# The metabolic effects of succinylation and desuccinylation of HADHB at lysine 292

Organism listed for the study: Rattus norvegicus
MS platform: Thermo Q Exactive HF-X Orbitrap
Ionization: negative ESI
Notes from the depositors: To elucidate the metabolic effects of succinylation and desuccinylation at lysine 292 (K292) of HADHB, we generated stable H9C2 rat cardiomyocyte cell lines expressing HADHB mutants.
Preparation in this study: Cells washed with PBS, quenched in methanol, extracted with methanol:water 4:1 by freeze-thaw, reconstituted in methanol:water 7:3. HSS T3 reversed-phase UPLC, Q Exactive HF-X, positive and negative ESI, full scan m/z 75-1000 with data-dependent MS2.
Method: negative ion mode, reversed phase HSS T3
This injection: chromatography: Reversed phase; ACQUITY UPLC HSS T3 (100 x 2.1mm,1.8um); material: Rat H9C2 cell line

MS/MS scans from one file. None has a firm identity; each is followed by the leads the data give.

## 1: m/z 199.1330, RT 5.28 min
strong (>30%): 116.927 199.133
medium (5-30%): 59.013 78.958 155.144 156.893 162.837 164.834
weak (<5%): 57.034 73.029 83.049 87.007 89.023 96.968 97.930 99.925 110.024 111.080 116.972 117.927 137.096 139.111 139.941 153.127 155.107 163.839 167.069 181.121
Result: Ion formula C11H19O3-; adduct and structure open.

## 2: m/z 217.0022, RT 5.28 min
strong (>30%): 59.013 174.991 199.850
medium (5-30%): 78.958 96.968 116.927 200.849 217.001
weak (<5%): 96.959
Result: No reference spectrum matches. Formula: undetermined. Neutral losses: C2H2O to 174.991. Small ions: 59.013 C2H3O2-.

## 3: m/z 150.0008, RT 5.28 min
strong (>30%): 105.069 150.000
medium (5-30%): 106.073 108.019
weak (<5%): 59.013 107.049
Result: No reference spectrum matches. Formula: undetermined.

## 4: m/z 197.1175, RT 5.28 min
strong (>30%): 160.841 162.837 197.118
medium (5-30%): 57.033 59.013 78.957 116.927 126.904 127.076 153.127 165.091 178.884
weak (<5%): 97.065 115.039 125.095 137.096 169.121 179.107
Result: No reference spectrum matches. Formula: undetermined. Neutral losses: CO2 to 153.127. Small ions: 127.076 C7H11O2-, 59.013 C2H3O2-, 57.033 C3H5O-.

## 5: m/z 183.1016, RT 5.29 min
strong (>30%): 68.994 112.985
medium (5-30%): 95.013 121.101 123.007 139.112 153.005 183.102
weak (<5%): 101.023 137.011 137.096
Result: Ion formula C10H15O3-; adduct and structure open. This ion alone may not settle the call. Much of the strong signal is not assigned to this ion.

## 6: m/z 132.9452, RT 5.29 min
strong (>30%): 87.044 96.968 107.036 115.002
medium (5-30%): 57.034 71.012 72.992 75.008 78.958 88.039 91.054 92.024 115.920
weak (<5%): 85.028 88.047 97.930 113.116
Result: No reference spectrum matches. Formula: undetermined. Neutral losses: HCl to 96.968.

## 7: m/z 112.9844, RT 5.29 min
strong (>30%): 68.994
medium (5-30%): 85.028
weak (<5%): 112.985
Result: [M-H]- of C2HF3O2, probably Trifluoroacetic acid, O=C(O)C(F)(F)F. Class: Carboxylic acids and derivatives.
Fragment ions: 112.985: precursor | 68.994: CF3- (CO2 lost)
Ranked candidates for C2HF3O2 [M-H]-: Trifluoroacetic acid, O=C(O)C(F)(F)F 82% | other 18%

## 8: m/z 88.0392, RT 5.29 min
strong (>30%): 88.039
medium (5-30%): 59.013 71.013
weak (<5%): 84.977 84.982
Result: Ion C3H6NO2-, likely [M-H]- of C3H7NO2; structure open. This scan alone may not settle the call.
Fragment ions: 88.039: precursor | 71.013: C3H3O2- (NH3 lost) | 59.013: C2H3O2- (CH3N lost)

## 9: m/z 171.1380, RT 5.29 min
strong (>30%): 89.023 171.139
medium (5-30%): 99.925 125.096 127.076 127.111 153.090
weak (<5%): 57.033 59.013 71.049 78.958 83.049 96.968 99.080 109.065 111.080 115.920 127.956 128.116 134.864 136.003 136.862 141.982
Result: Ion C10H19O2-, likely [M-H]- of C10H20O2; structure open.

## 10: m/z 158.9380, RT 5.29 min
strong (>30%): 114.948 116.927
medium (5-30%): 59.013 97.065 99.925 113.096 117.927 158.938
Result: Probably not a sample metabolite as such: iron adduct ion, FeC3H3O4-.

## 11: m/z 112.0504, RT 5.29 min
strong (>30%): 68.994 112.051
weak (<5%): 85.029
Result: Ion formula probably C4H6N3O-.

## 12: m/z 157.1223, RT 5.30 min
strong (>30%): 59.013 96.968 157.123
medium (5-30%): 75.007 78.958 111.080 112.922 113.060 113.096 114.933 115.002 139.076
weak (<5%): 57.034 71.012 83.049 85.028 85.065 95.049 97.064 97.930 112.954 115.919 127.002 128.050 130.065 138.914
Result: Ion C9H17O2-, likely [M-H]- of C9H18O2; structure open.

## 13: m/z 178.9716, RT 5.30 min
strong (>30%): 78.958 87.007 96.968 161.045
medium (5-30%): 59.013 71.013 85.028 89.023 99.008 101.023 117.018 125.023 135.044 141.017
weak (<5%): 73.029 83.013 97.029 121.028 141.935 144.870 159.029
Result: Probably not a sample metabolite as such: salt cluster ion, C2H5O6PNa-.

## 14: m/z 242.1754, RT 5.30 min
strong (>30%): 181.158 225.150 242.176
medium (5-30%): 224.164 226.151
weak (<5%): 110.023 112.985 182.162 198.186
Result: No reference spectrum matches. Formula: undetermined. Neutral losses: H2O to 224.164.

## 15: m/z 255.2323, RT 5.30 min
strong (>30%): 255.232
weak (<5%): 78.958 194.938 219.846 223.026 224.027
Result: Ion formula probably C16H31O2-.

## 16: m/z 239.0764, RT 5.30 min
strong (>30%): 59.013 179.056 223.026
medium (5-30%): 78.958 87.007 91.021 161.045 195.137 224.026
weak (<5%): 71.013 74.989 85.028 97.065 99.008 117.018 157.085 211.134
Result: Ion formula C8H15O8-; adduct and structure open.

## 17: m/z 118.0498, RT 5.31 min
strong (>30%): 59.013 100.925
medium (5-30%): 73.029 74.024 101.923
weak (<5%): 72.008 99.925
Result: Ion C4H8NO3-, likely [M-H]- of C4H9NO3; structure open.

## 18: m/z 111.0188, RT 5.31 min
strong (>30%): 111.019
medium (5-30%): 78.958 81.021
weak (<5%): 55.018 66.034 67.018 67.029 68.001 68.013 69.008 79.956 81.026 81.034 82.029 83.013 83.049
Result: Ion C4H3N2O2-, likely [M-H]- of C4H4N2O2; structure open.

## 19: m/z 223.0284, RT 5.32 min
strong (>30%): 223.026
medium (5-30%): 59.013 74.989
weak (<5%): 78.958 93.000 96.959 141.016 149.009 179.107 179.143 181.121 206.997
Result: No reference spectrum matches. Tentative formulas, best first: C8H7N4O2S-, score 0.82. The first would be C8H8N4O2S as [M-H]-. If C8H7N4O2S-: fragments: 74.989 C2H3OS-, 59.013 C2H3O2-.
